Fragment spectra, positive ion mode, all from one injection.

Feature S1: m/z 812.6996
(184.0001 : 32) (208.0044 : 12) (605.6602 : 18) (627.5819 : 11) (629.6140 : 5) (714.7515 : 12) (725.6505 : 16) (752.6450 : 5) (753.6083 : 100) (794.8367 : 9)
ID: Best ion formula, uncertain: C48H94NO8+. Another ion of the same compound would help confirm this. Retention 62.5 min.

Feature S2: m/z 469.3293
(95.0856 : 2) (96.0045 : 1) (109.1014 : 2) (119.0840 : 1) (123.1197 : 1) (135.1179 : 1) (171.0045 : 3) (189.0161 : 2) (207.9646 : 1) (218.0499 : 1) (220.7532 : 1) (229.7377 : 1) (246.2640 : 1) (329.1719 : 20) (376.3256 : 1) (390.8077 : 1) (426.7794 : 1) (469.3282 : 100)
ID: Best ion formula, uncertain: C28H46NaO4+. Likely class: Benzene and substituted derivatives. Retention 61.9 min.
Chance of each structure for C28H46O4 [M+Na]+: bis(3-ethyl-2-methylheptan-2-yl) benzene-1,2-dicarboxylate, CCCCC(CC)C(C)(C)OC(=O)c1ccccc1C(=O)OC(C)(C)C(CC)CCCC 0.16; Didecyl phthalate, CCCCCCCCCCOC(=O)c1ccccc1C(=O)OCCCCCCCCCC 0.06; bis(5-methyl-2-propan-2-ylhexyl) benzene-1,2-dicarboxylate, CC(C)CCC(COC(=O)c1ccccc1C(=O)OCC(CCC(C)C)C(C)C)C(C)C 0.04; bis(2-propylheptyl) benzene-1,2-dicarboxylate, CCCCCC(CCC)COC(=O)c1ccccc1C(=O)OCC(CCC)CCCCC 0.04; something else 0.70

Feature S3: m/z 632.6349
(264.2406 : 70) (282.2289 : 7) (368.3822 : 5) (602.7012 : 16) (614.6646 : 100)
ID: Ion formula C42H82NO2+; adduct and structure open. A better scan would help confirm this. Much of the strong signal is not assigned to this ion. Retention 62.2 min.

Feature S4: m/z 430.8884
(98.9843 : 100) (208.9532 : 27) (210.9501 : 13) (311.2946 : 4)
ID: Reads as inorganic or metal-containing ion. Retention 63.3 min.

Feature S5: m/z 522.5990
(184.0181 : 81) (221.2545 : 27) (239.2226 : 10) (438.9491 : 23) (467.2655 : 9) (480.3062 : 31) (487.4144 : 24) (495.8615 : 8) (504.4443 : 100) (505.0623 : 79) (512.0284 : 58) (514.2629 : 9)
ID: Best ion formula, uncertain: C36H76N+. Much of the strong signal is not assigned to this ion. Retention 61.1 min.

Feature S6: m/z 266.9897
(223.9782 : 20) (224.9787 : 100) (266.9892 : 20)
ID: Reads as inorganic or metal-containing ion. Retention 59.0 min.

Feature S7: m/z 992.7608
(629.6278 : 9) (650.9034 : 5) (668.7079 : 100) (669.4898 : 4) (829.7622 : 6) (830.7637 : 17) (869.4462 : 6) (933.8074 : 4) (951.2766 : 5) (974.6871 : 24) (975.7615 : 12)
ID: Likely the lipid Hex2Cer 42:0;O3 (C54H105NO14, [M+H]+). A better scan would help confirm this. Retention 59.8 min.

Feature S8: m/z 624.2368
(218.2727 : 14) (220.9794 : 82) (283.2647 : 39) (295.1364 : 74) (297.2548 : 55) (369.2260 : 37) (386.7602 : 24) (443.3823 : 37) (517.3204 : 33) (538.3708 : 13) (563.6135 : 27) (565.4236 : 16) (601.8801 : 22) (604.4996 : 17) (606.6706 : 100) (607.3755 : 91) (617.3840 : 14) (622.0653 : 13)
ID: Reads as siloxane background ion. A better scan would help confirm this. Retention 60.4 min.

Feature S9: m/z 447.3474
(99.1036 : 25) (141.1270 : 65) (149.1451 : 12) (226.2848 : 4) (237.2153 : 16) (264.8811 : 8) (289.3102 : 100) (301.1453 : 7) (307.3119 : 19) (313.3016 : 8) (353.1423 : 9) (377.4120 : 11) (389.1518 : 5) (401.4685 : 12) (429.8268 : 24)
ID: Best ion formula, uncertain: C28H47O4+. Retention 59.9 min.

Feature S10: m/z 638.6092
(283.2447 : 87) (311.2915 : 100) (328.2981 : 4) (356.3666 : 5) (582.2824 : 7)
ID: Best ion formula, uncertain: C40H80NO4+. Retention 59.4 min.

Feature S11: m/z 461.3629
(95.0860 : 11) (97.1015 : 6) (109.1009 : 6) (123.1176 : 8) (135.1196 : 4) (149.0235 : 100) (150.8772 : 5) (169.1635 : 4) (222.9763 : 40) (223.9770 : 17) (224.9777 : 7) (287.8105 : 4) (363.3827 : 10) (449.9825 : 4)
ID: C29H49O4+; most likely C29H48O4 as [M+H]+. No structure assigned. A better scan would help confirm this. Retention 63.8 min.
Chance of each structure for C29H48O4 [M+H]+: 1-O-decyl 2-O-undecyl benzene-1,2-dicarboxylate, CCCCCCCCCCCOC(=O)c1ccccc1C(=O)OCCCCCCCCCC 0.12; 2-henicosoxycarbonylbenzoic acid, CCCCCCCCCCCCCCCCCCCCCOC(=O)c1ccccc1C(=O)O 0.04; 1-O-octyl 2-O-tridecyl benzene-1,2-dicarboxylate, CCCCCCCCCCCCCOC(=O)c1ccccc1C(=O)OCCCCCCCC 0.03; something else 0.81

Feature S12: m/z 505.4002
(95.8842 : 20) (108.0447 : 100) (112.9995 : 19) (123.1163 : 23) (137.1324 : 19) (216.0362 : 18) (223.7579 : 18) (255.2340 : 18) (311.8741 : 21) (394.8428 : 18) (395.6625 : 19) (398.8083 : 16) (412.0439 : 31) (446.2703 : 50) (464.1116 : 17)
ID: Best ion formula, uncertain: C30H53N2O4+. A better scan would help confirm this. Retention 60.7 min.

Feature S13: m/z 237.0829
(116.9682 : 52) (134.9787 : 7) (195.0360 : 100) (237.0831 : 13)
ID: Reads as calcium adduct ion (CaC8H21O3S+). Retention 59.9 min.

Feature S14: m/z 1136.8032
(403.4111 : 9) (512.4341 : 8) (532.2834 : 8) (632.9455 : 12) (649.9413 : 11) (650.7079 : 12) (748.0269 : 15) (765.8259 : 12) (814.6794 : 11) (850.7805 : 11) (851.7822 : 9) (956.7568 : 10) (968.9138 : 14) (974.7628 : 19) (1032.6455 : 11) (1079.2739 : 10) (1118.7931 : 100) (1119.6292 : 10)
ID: Losses from the precursor: H2O to 1118.7931. Best ion formula, uncertain: C60H114NO18+. Retention 59.9 min.
Chance of each structure for C60H113NO18 [M+H]+: CCCCCCCCCCCCCC=CC(O)C(COC1OC(CO)C(OC2OC(CO)C(OC3OC(CO)C(O)C(O)C3O)C(O)C2O)C(O)C1O)NC(=O)CCCCCCCCCCCCCCCCCCCCCCC 0.30; CCCCCCCCCCCCCC=CC(O)C(COC1OC(CO)C(O)C(OC2OC(CO)C(O)C(O)C2O)C1OC1OC(CO)C(O)C(O)C1O)NC(=O)CCCCCCCCCCCCCCCCCCCCCCC 0.04; something else 0.66

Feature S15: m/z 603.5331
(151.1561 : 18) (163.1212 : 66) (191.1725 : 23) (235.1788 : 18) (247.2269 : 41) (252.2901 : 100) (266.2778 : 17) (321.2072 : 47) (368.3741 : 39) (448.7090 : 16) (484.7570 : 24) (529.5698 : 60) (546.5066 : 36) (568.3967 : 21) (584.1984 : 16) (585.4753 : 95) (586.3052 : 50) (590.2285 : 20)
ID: Best ion formula, uncertain: C37H72NaO4+. Another ion of the same compound would help confirm this. Retention 62.3 min.

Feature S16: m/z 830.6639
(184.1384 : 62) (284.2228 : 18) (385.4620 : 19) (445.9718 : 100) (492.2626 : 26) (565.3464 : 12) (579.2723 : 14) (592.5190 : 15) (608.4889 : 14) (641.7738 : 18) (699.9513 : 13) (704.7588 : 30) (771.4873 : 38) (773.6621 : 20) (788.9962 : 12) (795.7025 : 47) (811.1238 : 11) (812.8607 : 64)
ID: Best ion formula, uncertain: C47H93NO8P+. Retention 59.1 min.

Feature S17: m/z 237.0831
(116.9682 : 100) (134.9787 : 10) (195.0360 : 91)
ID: Reads as calcium adduct ion (CaC8H21O3S+). Retention 63.1 min.

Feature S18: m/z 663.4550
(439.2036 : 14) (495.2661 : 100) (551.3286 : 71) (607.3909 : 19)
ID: Losses from the precursor: C4H8 to 607.3909. [M+H]+ of C42H63O4P, probably Tris(2,4-di-tert-butylphenyl)phosphate, CC(C)(C)c1ccc(OP(=O)(Oc2ccc(C(C)(C)C)cc2C(C)(C)C)Oc2ccc(C(C)(C)C)cc2C(C)(C)C)c(C(C)(C)C)c1. Retention 59.2 min.
Chance of each structure for C42H63O4P [M+H]+: Tris(2,4-di-tert-butylphenyl)phosphate, CC(C)(C)c1ccc(OP(=O)(Oc2ccc(C(C)(C)C)cc2C(C)(C)C)Oc2ccc(C(C)(C)C)cc2C(C)(C)C)c(C(C)(C)C)c1 0.80; tris(3,5-ditert-butylphenyl) phosphate, CC(C)(C)c1cc(OP(=O)(Oc2cc(C(C)(C)C)cc(C(C)(C)C)c2)Oc2cc(C(C)(C)C)cc(C(C)(C)C)c2)cc(C(C)(C)C)c1 0.04; something else 0.16

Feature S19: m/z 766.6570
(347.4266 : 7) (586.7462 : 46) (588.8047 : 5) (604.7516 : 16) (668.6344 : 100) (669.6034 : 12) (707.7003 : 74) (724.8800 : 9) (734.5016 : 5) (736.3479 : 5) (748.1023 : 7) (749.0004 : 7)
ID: A weak lead: HexCer 40:1;O2, C46H89NO8, [M+H-H2O]+. Retention 59.8 min.

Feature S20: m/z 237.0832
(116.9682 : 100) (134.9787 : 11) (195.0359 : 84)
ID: Reads as calcium adduct ion (CaC8H21O3S+). Retention 62.0 min.

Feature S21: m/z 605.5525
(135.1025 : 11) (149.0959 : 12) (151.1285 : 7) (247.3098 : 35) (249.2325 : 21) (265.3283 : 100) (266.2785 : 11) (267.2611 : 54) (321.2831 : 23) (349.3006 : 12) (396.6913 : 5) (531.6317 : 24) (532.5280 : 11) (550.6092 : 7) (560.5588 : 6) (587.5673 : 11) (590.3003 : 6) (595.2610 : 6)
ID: Ion formula C39H73O4+; adduct and structure open. A better scan would help confirm this. Retention 61.2 min.

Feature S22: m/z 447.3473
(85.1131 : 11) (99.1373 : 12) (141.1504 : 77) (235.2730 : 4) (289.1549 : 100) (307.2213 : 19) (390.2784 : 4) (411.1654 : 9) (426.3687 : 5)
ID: Best ion formula, uncertain: C28H47O4+. Much of the strong signal is not assigned to this ion. Retention 60.9 min.

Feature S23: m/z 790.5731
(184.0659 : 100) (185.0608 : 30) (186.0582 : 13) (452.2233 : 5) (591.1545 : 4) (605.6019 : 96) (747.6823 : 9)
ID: Best ion formula, uncertain: C44H82NNaO7P+. Another ion of the same compound would help confirm this. Retention 59.6 min.

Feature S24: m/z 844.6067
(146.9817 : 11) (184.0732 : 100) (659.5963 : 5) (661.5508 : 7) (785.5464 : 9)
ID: Best ion formula, uncertain: C46H87NO10P+. Retention 61.0 min.

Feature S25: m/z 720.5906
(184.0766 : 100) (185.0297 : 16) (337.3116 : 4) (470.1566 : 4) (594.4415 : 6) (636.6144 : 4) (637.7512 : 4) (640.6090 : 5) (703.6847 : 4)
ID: Likely the lipid PC O-32:0 (C40H82NO7P, [M+H]+). Retention 62.9 min.

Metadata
Source: Homo sapiens
Instrument: LTQ Orbitrap Velos
Preparation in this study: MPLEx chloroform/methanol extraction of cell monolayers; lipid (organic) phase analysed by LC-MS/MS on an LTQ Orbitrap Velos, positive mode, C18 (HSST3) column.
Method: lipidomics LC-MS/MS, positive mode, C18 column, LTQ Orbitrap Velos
Strain: Calu-3
Time: 0 h
Extract: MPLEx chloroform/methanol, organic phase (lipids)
Treatment: mock infection
Material: cultured lung cells, lipid extract
Project: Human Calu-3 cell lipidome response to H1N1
